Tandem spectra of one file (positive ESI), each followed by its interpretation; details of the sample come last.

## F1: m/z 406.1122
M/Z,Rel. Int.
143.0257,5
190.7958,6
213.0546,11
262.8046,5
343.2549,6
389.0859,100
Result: Neutral losses: NH3 to 389.0859. It comes off at 397 s.

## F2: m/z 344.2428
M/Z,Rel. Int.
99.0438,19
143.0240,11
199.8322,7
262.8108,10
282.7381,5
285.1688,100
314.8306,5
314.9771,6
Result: Ion formula probably C18H34NO5+. It comes off at 421 s.
Peaks: 99.0438 C5H7O2+; 285.1688 C15H25O5+ (loss of C3H9N)

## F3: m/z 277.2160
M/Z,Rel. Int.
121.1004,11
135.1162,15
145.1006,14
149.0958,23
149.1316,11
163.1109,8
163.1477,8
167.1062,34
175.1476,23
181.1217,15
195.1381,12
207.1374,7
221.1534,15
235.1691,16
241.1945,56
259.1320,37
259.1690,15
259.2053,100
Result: Ion C18H29O2+, likely [M+H]+ of C18H28O2; structure open. It comes off at 442 s.
Peaks: 121.1004 C9H13+; 135.1162 C10H15+; 145.1006 C11H13+; 149.0958 C10H13O+; 149.1316 C11H17+; 163.1109 C11H15O+; 163.1477 C12H19+; 167.1062 C10H15O2+; 175.1476 C13H19+; 181.1217 C11H17O2+ (loss of C7H12); 195.1381 C12H19O2+ (loss of C6H10); 207.1374 C13H19O2+ (loss of C5H10); 221.1534 C14H21O2+ (loss of C4H8); 235.1691 C15H23O2+ (loss of C3H6); 241.1945 C18H25+ (loss of 2 H2O); 259.2053 C18H27O+ (loss of H2O)

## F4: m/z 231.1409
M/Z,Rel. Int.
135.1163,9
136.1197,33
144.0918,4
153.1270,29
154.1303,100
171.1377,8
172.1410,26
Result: Ion formula C12H23O2S+; adduct and structure open. This scan alone may not settle the call. Some main peaks are unassigned, so the spectrum may be mixed. It comes off at 458 s.

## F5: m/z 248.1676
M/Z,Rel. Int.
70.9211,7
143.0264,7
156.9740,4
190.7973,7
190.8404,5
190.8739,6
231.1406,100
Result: Ion formula probably C12H26NO2S+. It comes off at 461 s.
Peaks: 231.1406 C12H23O2S+ (loss of NH3)

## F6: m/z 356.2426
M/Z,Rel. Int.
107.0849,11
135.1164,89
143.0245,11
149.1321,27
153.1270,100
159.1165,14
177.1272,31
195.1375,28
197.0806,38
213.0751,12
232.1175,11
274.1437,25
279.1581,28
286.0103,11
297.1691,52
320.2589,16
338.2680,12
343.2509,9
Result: Ion C19H34NO5+, likely [M+H]+ of C19H33NO5; structure open. It comes off at 463 s.
Peaks: 107.0849 C8H11+; 135.1164 C10H15+; 149.1321 C11H17+; 153.1270 C10H17O+; 159.1165 C12H15+; 177.1272 C12H17O+; 195.1375 C12H19O2+; 197.0806 C10H13O4+; 213.0751 C10H13O5+; 232.1175 C10H18NO5+; 279.1581 C16H23O4+ (loss of C3H11NO); 297.1691 C16H25O5+ (loss of C3H9N)

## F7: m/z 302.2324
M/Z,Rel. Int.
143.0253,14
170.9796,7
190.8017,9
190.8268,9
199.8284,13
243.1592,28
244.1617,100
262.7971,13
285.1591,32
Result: Ion formula probably C16H32NO4+. Some main peaks are unassigned, so the spectrum may be mixed. It comes off at 465 s.

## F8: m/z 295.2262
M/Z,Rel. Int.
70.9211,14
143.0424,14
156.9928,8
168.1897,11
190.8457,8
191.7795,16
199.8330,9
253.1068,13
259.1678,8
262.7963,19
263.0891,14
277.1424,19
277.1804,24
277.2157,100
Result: Ion formula probably C18H31O3+. Some main peaks are unassigned, so the spectrum may be mixed. It comes off at 478 s.

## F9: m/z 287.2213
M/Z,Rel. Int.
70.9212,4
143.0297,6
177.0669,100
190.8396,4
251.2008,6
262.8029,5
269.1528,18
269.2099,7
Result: Ion formula C16H31O4+; adduct and structure open. This scan alone may not settle the call. Some main peaks are unassigned, so the spectrum may be mixed. It comes off at 506 s.

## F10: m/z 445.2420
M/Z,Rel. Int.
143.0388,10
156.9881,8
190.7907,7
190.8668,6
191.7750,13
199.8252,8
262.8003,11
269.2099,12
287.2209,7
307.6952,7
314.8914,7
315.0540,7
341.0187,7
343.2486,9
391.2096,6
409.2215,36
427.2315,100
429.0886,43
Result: Neutral losses: H2O to 427.2315, 2 H2O to 409.2215, C6H8O6 to 269.2099. It comes off at 506 s.

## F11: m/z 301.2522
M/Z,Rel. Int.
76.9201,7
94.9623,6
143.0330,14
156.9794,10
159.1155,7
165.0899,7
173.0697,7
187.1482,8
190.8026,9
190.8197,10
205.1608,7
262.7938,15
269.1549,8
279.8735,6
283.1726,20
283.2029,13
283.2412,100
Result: Ion formula C21H33O+; adduct and structure open. It comes off at 511 s.
Peaks: 159.1155 C12H15+; 187.1482 C14H19+; 283.2412 C21H31+ (loss of H2O)
Chance of each structure: 3alpha-hydroxy-5alpha-pregnan-20-one, CC(=O)C1CCC2C3CCC4CC(O)CCC4(C)C3CCC12C as [M+H-H2O]+ 0.28; 5alpha-Pregn-2-en-20-one, CC(=O)C1CCC2C3CCC4CC=CCC4(C)C3CCC12C as [M+H]+ 0.10; C=CC1(C)CC=C2C(CCC3C(C)(C(C)=O)CCCC23C)C1 as [M+H]+ 0.06; CCC1CCCC2(C)C1=CCC1C3CCC(=O)C3(C)CCC12 as [M+H]+ 0.05; none of these 0.51

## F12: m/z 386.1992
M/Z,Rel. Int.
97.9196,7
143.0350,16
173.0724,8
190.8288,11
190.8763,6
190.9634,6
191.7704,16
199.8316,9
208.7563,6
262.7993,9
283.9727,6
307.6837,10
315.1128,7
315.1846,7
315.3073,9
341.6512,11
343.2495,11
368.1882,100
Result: Ion formula probably C19H32NO5S+. This ion alone may not settle the call. It comes off at 513 s.
Peaks: 368.1882 C19H30NO4S+ (loss of H2O)

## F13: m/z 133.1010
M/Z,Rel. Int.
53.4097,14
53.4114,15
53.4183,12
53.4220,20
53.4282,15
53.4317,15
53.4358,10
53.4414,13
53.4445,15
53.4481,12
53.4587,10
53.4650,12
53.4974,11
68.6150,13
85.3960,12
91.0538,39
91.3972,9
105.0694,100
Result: Ion formula C10H13+; adduct and structure open. Some main peaks are unassigned, so the spectrum may be mixed. It comes off at 522 s.

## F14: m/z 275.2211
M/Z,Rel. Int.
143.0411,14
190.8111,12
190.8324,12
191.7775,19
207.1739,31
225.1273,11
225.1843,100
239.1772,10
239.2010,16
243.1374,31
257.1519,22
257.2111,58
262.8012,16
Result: Ion C15H31O4+, likely [M+H]+ of C15H30O4; structure open. It comes off at 542 s.
Peaks: 207.1739 C14H23O+ (loss of CH8O3); 225.1843 C14H25O2+ (loss of CH6O2); 257.2111 C15H29O3+ (loss of H2O)

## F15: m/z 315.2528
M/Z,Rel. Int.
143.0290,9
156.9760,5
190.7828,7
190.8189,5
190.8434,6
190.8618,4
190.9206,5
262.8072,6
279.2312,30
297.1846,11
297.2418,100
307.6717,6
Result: Ion C18H35O4+, likely [M+H]+ of C18H34O4; structure open. It comes off at 544 s.
Peaks: 279.2312 C18H31O2+ (loss of 2 H2O); 297.2418 C18H33O3+ (loss of H2O)

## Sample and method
Species: Homo sapiens
Mass spectrometer: LTQ Orbitrap
Study design: Postprandial urine metabolomics in a randomized, single-blinded, two-arm trial of bilberry (Vaccinium myrtillus) and blueberry (Vaccinium corymbosum) supplements. Urine was collected at baseline and several times after intake to follow metabolite kinetics. The data were used to test feature-based molecular networking with nutrition-specific spectral libraries.
This injection: treatment: blueberry (Vaccinium corymbosum) supplement; material: urine; time: 24 h; method: positive ionization, DDA, LTQ Orbitrap
Study: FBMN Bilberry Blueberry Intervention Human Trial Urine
Keywords: Metabolomics, Clinical trial, Human Urine, High Resolution LC-MS
MassIVE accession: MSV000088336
